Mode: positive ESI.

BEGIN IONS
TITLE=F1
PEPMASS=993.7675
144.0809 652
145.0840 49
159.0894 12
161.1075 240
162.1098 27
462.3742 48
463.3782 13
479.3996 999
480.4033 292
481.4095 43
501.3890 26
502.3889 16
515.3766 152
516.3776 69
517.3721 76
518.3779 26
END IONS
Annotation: Fragments with one fitting formula: 161.1075 C10H13N2+. No formula scored well. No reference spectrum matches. Retention time: 9.8 min.

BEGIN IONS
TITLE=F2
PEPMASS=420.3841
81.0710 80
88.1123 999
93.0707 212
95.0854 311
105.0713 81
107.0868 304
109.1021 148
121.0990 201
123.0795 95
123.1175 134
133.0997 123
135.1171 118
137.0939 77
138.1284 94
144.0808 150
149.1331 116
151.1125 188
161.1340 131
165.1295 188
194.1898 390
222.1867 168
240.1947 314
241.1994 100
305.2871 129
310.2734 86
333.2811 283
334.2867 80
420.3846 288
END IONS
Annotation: Ion formula probably C27H50NO2+. Confidence 0.84. Retention time: 9.6 min.
Ranked candidates for C27H46O2 [M+NH4]+: 25-Hydroxycholesterol, CC(CCCC(C)(C)O)C1CCC2C3CC=C4CC(O)CCC4(C)C3CCC12C 28% | 20S-Hydroxycholesterol, CC(C)CCCC(C)(O)C1CCC2C3CC=C4CC(O)CCC4(C)C3CCC21C 7% | CC(CCC(C)(C)O)C1CCC2C3CC=C4CC(C)(O)CCC4(C)C3CCC12C 6% | not listed 59%
Peaks: m/z 88.1123 C5H14N+ | m/z 93.0707 C7H9+ | m/z 95.0854 C7H11+ | m/z 109.1021 C8H13+ | m/z 123.1175 C9H15+ | m/z 135.1171 C10H15+ | m/z 138.1284 C9H16N+ | m/z 149.1331 C11H17+ | m/z 151.1125 C10H15O+ | m/z 194.1898 C13H24N+ | m/z 310.2734 C19H36NO2+ | m/z 420.3846 C27H50NO2+ (precursor)

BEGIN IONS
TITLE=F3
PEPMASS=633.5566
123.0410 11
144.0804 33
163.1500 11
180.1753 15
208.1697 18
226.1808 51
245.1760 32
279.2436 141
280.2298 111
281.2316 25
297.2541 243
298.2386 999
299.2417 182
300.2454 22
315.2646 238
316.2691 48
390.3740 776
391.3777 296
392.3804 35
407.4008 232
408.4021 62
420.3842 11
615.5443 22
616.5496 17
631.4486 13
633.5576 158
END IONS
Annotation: Ranked ion formulas (unconfirmed): C39H73N2O4+ (score 0.88, explains 68%). If right, neutral C39H72N2O4, [M+H]+. Under C39H73N2O4+: main product ions: 407.4008 C26H51N2O+, 390.3740 C26H48NO+, 315.2646 C17H35N2O3+, 298.2386 C17H32NO3+, 297.2541 C17H33N2O2+, 279.2436 C17H31N2O+, 226.1808 C13H24NO2+. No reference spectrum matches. Retention time: 9.7 min.

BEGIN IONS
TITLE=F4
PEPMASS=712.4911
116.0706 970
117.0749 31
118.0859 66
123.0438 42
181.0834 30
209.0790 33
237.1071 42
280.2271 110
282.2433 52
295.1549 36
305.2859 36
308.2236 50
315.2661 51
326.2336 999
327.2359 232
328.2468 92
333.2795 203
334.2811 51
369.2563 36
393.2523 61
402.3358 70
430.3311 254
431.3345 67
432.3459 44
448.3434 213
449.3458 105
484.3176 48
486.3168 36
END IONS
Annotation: Fragments with one fitting formula: 118.0859 C5H12NO2+, 116.0706 C5H10NO2+. No formula scored well. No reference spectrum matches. Retention time: 9.9 min.

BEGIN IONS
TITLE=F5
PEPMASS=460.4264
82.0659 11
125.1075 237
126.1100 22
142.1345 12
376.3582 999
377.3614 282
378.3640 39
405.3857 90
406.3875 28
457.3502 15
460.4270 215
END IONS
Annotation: Ion C29H54N3O+, likely [M+H]+ of C29H53N3O; structure open. Confidence 0.83. Retention time: 9.8 min.
Peaks: m/z 125.1075 C7H13N2+ | m/z 376.3582 C25H46NO+ loss of C4H8N2 | m/z 405.3857 C26H49N2O+ loss of C3H5N | m/z 460.4270 C29H54N3O+ (precursor)

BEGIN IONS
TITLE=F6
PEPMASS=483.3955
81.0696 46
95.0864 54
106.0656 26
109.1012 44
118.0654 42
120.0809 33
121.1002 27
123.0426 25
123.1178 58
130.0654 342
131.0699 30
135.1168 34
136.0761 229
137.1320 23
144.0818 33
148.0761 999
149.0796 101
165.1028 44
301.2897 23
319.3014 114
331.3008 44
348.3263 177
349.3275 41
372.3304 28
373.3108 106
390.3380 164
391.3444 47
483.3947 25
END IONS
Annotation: Ion formula probably C31H51N2O2+. Confidence 0.54. Retention time: 9.7 min.
Peaks: m/z 81.0696 C6H9+ | m/z 95.0864 C7H11+ | m/z 109.1012 C8H13+ | m/z 118.0654 C8H8N+ | m/z 123.1178 C9H15+ | m/z 130.0654 C9H8N+ | m/z 136.0761 C8H10NO+ | m/z 148.0761 C9H10NO+ | m/z 165.1028 C9H13N2O+ | m/z 319.3014 C22H39O+ | m/z 331.3008 C23H39O+ | m/z 348.3263 C23H42NO+ | m/z 373.3108 C25H41O2+ | m/z 390.3380 C25H44NO2+ loss of C6H7N | m/z 483.3947 C31H51N2O2+ (precursor)

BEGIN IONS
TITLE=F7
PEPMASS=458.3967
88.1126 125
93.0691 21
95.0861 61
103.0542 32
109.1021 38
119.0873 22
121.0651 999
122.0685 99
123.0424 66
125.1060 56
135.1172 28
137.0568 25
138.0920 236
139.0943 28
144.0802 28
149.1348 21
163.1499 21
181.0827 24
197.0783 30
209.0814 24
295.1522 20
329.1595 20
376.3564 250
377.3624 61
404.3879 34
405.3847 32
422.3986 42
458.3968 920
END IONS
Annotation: Fragments with one fitting formula: 138.0920 C8H12NO+, 121.0651 C8H9O+, 95.0861 C7H11+, 88.1126 C5H14N+. Ranked ion formulas (unconfirmed): C25H52N3O4+ (score 0.08, explains 66%). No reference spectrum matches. Retention time: 9.8 min.

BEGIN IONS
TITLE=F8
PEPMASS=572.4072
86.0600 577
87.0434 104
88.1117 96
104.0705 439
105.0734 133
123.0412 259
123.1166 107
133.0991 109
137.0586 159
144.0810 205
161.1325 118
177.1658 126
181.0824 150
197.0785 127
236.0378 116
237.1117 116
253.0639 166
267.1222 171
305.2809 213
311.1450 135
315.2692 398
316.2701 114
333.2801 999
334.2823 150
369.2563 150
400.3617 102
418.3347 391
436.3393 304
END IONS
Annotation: Fragments with one fitting formula: 161.1325 C12H17+, 123.1166 C9H15+, 104.0705 C4H10NO2+, 88.1117 C5H14N+, 86.0600 C4H8NO+. No formula scored well. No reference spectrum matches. Retention time: 9.5 min.

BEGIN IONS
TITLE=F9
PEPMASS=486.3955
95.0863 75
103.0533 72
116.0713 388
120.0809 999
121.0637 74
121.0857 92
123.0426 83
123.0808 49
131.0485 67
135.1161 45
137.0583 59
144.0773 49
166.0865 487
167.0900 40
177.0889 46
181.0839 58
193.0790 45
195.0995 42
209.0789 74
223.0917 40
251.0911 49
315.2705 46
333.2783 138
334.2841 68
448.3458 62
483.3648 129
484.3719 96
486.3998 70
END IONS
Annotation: Tentatively the lipid FA 22:1 amide of phenylalanine (C31H51NO3, [M+H]+). Confidence 0.54. Retention time: 9.9 min.
Peaks: m/z 95.0863 C7H11+ | m/z 116.0713 C5H10NO2+ | m/z 120.0809 C8H10N+ | m/z 123.0808 C8H11O+ | m/z 131.0485 C9H7O+ | m/z 135.1161 C10H15+ | m/z 166.0865 C9H12NO2+ | m/z 333.2783 C22H37O2+ | m/z 486.3998 C31H52NO3+ (precursor)

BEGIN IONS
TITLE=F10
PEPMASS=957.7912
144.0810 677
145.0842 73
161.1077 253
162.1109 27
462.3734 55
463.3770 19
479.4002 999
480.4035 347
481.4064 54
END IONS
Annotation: The ion at 479.4002 would be the monomer if this is a proton-bound dimer. Fragments with one fitting formula: 161.1077 C10H13N2+. No formula scored well. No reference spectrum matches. Retention time: 9.8 min.

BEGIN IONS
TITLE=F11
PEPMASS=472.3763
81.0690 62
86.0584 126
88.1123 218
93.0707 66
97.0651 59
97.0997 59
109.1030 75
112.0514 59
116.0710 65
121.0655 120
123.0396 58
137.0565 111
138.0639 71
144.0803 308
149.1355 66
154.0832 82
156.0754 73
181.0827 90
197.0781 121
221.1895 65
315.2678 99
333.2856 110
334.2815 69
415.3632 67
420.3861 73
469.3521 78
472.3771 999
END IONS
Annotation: Ion C28H51NNaO3+, likely [M+Na]+ of C28H51NO3; structure open. Likely class: Carboxylic acids and derivatives. Another ion of the same compound would help confirm this. Confidence 0.86. Retention time: 9.5 min.
Peaks: m/z 88.1123 C5H14N+ | m/z 93.0707 C7H9+ | m/z 97.0651 C6H9O+ | m/z 116.0710 C5H10NO2+ | m/z 121.0655 C8H9O+ | m/z 154.0832 C6H13NNaO2+ | m/z 221.1895 C15H25O+ | m/z 420.3861 C27H50NO2+ loss of CHNaO | m/z 472.3771 C28H51NNaO3+ (precursor)

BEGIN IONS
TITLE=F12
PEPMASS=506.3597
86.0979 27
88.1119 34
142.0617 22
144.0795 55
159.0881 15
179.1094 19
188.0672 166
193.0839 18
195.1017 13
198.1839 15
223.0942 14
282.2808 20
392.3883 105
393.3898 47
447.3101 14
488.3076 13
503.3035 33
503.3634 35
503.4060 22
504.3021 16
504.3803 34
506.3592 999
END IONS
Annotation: Ion formula C31H49NNaO3+; adduct and structure open. Another ion of the same compound would help confirm this. Retention time: 9.5 min.

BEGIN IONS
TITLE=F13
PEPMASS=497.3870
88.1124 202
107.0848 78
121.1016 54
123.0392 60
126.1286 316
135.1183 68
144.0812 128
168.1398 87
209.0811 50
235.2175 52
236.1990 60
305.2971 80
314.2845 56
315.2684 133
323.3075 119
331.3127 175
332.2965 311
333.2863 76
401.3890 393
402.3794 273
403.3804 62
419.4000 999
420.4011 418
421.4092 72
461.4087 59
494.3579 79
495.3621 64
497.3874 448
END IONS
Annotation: Fragments with one fitting formula: 126.1286 C8H16N+, 121.1016 C9H13+, 88.1124 C5H14N+. No formula scored well. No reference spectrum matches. Retention time: 9.5 min.

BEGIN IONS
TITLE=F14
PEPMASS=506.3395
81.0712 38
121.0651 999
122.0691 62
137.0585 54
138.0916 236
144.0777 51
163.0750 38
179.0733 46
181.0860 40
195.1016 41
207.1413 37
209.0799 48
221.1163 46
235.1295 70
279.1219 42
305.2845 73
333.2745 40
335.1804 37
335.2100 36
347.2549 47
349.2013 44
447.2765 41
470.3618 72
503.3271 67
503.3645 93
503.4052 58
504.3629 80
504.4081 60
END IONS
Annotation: Fragments with one fitting formula: 138.0916 C8H12NO+, 121.0651 C8H9O+. No formula scored well. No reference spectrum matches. Retention time: 9.9 min.

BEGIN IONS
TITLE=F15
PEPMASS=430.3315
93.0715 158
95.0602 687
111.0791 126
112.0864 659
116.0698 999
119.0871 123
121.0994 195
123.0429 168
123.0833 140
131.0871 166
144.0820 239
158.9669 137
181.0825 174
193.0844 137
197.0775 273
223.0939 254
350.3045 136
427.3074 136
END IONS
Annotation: Fragments with one fitting formula: 112.0864 C5H10N3+, 95.0602 C5H7N2+. No formula scored well. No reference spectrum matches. Retention time: 9.9 min.

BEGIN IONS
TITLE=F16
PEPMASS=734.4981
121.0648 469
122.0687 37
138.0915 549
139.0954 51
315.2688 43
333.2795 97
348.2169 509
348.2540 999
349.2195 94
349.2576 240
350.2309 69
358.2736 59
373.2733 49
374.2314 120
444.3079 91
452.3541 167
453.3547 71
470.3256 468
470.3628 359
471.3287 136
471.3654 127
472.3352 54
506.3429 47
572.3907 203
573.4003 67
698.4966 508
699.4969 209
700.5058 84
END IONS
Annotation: Fragments with one fitting formula: 138.0915 C8H12NO+, 121.0648 C8H9O+. No formula scored well. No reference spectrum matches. Retention time: 9.9 min.

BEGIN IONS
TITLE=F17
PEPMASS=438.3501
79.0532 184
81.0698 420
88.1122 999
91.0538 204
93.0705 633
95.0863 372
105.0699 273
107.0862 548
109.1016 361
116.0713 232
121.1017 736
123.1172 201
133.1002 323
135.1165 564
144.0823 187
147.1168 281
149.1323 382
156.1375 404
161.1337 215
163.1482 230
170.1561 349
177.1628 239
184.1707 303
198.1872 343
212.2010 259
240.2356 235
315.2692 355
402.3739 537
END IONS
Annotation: Neutral losses: HCl to 402.3739. Fragments with one fitting formula: 163.1482 C12H19+, 149.1323 C11H17+, 147.1168 C11H15+, 135.1165 C10H15+, 123.1172 C9H15+, 121.1017 C9H13+, 116.0713 C5H10NO2+, 109.1016 C8H13+, 107.0862 C8H11+, 105.0699 C8H9+, 95.0863 C7H11+, 93.0705 C7H9+, 91.0538 C7H7+, 88.1122 C5H14N+, 81.0698 C6H9+. Possible markers: 91.0538 (benzyl or tropylium). No formula scored well. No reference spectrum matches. Retention time: 9.5 min.

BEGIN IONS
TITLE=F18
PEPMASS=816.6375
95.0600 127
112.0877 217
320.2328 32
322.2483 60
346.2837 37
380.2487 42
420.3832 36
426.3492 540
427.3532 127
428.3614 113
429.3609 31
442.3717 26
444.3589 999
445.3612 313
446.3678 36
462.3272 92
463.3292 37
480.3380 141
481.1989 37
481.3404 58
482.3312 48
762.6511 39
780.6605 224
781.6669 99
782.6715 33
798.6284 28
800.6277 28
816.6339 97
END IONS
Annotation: Neutral losses: HCl to 780.6605. Fragments with one fitting formula: 95.0600 C5H7N2+. No formula scored well. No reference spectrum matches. Retention time: 9.6 min.

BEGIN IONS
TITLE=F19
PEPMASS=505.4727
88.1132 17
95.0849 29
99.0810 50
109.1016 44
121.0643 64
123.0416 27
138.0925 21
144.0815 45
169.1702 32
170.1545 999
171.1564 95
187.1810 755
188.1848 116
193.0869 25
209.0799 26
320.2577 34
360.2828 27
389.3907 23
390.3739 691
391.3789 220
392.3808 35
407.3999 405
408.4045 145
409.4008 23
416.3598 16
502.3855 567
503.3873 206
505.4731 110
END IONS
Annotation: Ranked ion formulas (unconfirmed): C32H61N2O2+ (score 0.60, explains 58%). If right, neutral C32H60N2O2, [M+H]+. Under C32H61N2O2+: main product ions: 407.3999 C26H51N2O+, 390.3739 C26H48NO+, 187.1810 C10H23N2O+, 170.1545 C10H20NO+, 121.0643 C8H9O+, 109.1016 C8H13+, 99.0810 C6H11O+. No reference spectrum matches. Retention time: 9.7 min.

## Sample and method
Instrument: maXis
Run type: standard
Material: synthetic N-acyl amide mixture from C22:2 fatty acid
Method: LC-MS/MS positive mode, maXis Q-ToF
Title: Synthetic mixtures of acyl amides
Repository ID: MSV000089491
